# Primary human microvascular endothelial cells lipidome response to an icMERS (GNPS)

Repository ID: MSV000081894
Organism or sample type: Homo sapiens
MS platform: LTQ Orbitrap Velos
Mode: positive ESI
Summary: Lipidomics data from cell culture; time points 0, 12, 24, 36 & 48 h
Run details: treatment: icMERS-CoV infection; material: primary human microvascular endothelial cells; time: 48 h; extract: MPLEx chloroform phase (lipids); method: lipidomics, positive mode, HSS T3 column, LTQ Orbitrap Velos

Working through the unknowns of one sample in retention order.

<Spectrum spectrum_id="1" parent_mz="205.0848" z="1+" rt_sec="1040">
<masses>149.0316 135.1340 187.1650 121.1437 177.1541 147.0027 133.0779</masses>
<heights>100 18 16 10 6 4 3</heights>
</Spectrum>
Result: Best ion formula, uncertain: C12H13O3+. A better scan would help confirm this. Much of the strong signal is not assigned to this ion.

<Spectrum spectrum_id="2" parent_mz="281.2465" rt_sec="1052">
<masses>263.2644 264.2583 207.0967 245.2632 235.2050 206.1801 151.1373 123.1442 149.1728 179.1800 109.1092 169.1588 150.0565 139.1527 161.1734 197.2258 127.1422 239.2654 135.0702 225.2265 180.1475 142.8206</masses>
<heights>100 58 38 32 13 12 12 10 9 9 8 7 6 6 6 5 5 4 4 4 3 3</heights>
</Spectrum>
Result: Losses from the precursor: C2H6O to 235.2050. Best ion formula, uncertain: C18H33O2+. A better scan would help confirm this. Much of the strong signal is not assigned to this ion.

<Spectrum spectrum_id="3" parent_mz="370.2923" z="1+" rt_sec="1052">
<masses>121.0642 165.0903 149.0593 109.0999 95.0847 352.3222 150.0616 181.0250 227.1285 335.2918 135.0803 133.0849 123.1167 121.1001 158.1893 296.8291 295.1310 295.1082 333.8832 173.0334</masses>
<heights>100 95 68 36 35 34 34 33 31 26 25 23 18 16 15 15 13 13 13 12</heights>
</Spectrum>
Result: Ion C21H40NO4+, likely [M+NH4]+ of C21H36O4; structure open.

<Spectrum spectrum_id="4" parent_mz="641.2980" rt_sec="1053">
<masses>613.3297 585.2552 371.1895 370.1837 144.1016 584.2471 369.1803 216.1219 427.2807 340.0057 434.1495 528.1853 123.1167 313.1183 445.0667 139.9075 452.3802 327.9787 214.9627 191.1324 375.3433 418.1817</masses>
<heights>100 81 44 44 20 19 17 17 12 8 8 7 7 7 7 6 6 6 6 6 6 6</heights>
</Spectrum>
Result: Small ions: 144.1016 C7H14NO2+, 123.1167 C9H15+. No confident formula. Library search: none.

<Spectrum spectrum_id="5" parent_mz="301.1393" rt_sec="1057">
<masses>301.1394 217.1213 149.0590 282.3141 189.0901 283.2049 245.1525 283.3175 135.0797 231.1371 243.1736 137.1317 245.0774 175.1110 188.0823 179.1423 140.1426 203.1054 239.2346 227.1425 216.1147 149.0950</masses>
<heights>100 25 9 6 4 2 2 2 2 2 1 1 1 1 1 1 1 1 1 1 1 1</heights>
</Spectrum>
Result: Best ion formula, uncertain: C16H22NaO4+. This spectrum alone may not be enough to confirm it.
Chance of each structure for C16H22O4 [M+Na]+: Diisobutyl phthalate, CC(C)COC(=O)c1ccccc1C(=O)OCC(C)C, p=0.14; Dibutyl terephthalate, CCCCOC(=O)c1ccc(C(=O)OCCCC)cc1, p=0.05; not listed, p=0.81

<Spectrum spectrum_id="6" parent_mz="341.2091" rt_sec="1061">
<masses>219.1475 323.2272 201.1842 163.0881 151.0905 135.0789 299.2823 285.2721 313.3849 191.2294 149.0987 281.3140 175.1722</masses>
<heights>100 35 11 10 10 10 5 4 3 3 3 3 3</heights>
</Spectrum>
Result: Ion formula C22H29O3+; adduct and structure open. A better scan would help confirm this. Much of the strong signal is not assigned to this ion.

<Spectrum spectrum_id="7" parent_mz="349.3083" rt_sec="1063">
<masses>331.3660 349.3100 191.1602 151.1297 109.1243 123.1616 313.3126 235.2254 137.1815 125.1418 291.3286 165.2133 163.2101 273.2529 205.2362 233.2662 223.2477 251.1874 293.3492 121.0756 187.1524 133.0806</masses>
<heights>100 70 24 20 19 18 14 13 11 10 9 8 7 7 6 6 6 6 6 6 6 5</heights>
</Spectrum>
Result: Ion formula C23H41O2+; adduct and structure open. A better scan would help confirm this. Much of the strong signal is not assigned to this ion.

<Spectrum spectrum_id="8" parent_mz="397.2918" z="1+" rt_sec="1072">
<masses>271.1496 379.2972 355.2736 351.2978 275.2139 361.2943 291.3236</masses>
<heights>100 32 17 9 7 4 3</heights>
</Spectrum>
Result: Ion formula C23H41O5+; adduct and structure open. A better scan would help confirm this. Much of the strong signal is not assigned to this ion.

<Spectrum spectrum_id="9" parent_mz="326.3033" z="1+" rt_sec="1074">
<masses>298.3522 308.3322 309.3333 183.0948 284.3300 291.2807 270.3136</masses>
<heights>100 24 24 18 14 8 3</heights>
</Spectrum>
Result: Ion formula C20H40NO2+; adduct and structure open. Much of the strong signal is not assigned to this ion.

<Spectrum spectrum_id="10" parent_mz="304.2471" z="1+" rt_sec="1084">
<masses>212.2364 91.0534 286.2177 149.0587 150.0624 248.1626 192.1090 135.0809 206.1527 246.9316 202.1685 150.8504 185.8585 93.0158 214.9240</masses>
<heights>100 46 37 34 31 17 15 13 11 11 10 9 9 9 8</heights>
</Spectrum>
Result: Best ion formula, uncertain: C16H34NO4+. A better scan would help confirm this.

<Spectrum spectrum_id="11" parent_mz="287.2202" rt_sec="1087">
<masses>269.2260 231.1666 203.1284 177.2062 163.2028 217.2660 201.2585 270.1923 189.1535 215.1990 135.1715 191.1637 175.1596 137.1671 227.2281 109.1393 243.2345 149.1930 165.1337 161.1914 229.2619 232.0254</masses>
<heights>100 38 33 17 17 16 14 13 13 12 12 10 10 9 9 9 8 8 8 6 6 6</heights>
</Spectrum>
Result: Ion formula C16H31O4+; adduct and structure open. A better scan would help confirm this. Much of the strong signal is not assigned to this ion.

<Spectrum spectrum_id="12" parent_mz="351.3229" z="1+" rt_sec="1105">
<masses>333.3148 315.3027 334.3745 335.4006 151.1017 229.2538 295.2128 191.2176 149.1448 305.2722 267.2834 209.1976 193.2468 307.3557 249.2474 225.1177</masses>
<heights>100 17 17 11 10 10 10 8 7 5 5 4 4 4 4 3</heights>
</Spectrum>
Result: Losses from the precursor: 2 H2O to 315.3027. Best ion formula, uncertain: C23H43O2+.

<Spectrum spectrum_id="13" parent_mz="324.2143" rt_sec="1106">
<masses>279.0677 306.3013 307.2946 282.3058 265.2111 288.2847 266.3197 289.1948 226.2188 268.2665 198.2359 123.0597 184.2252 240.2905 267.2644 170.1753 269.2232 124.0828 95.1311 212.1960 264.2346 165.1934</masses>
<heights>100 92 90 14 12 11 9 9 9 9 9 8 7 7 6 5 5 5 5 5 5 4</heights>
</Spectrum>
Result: Best ion formula, uncertain: C18H30NO4+. Much of the strong signal is not assigned to this ion.

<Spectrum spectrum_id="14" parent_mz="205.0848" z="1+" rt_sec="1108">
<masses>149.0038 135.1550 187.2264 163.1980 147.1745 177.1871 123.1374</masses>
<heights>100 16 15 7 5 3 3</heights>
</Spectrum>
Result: Ion formula C12H13O3+; adduct and structure open. A better scan would help confirm this. Much of the strong signal is not assigned to this ion.

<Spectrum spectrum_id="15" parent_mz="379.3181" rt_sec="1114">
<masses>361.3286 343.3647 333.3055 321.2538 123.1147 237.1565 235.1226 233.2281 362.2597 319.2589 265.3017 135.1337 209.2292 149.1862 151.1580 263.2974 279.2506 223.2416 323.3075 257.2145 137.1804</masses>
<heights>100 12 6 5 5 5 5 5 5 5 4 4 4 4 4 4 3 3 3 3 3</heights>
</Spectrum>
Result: Ion formula C24H43O3+; adduct and structure open. A better scan would help confirm this. Much of the strong signal is not assigned to this ion.

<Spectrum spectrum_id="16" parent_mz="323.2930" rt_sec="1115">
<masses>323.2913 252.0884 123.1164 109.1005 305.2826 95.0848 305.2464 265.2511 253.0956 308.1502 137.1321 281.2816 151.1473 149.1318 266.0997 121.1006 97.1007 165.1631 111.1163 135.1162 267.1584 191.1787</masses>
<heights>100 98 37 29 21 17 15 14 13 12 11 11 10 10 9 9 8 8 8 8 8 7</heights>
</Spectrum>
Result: Losses from the precursor: H2O to 305.2826. Ion formula C21H39O2+; adduct and structure open.

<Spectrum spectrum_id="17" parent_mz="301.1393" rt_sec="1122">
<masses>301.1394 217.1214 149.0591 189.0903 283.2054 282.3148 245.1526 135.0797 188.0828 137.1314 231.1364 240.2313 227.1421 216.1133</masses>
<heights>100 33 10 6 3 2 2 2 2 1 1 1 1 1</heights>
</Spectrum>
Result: Best ion formula, uncertain: C16H22NaO4+. This spectrum alone may not be enough to confirm it.
Chance of each structure for C16H22O4 [M+Na]+: Diisobutyl phthalate, CC(C)COC(=O)c1ccccc1C(=O)OCC(C)C, p=0.12; Dibutyl terephthalate, CCCCOC(=O)c1ccc(C(=O)OCCCC)cc1, p=0.05; not listed, p=0.83

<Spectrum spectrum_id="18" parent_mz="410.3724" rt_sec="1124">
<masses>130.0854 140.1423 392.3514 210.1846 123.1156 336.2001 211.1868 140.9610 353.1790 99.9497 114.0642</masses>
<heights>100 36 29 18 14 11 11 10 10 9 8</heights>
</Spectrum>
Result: Small ions: 140.1423 C9H18N+, 130.0854 C6H12NO2+, 123.1156 C9H15+. Candidate ion formulas, none certain: C24H48N3O2+ (score 0.21, explains 50%). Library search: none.

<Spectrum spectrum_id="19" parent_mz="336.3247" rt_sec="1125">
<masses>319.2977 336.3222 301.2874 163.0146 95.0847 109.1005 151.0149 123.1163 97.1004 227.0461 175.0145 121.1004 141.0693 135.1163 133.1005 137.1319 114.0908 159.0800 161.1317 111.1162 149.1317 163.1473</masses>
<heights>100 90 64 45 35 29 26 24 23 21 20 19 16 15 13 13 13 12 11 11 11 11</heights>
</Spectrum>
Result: Losses from the precursor: NH3 to 319.2977, H2O + NH3 to 301.2874. Small ions: 123.1163 C9H15+, 109.1005 C8H13+, 95.0847 C7H11+. No confident formula. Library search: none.

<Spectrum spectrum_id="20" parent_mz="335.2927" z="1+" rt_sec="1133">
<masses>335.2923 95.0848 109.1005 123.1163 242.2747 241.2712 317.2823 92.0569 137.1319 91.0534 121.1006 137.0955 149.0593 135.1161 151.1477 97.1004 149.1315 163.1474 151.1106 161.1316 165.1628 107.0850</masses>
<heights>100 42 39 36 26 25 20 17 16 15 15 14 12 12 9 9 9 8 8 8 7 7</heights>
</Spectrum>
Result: Losses from the precursor: H2O to 317.2823. Tentatively the lipid FA 22:3 (C22H38O2, [M+H]+).

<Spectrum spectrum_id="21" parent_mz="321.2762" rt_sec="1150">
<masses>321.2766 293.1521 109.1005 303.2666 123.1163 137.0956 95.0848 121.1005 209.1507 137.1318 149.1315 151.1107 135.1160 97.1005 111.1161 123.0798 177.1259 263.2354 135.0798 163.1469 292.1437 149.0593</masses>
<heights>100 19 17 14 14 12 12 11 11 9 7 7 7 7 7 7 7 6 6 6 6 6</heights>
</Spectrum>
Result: Losses from the precursor: H2O to 303.2666. Small ions: 121.1005 C9H13+, 109.1005 C8H13+, 95.0848 C7H11+. No confident formula. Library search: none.

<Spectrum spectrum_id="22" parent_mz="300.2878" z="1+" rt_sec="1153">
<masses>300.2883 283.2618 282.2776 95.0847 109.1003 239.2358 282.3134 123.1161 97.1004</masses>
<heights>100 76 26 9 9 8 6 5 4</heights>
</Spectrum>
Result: Losses from the precursor: NH3 to 283.2618, H2O to 282.2776. Tentatively Palmitoylethanolamide, CCCCCCCCCCCCCCCC(=O)NCCO or a related isomer (C18H37NO2, [M+H]+).
Chance of each structure for C18H37NO2 [M+H]+: Palmitoylethanolamide, CCCCCCCCCCCCCCCC(=O)NCCO, p=0.59; 2-aminoethyl hexadecanoate, CCCCCCCCCCCCCCCC(=O)OCCN, p=0.03; not listed, p=0.38
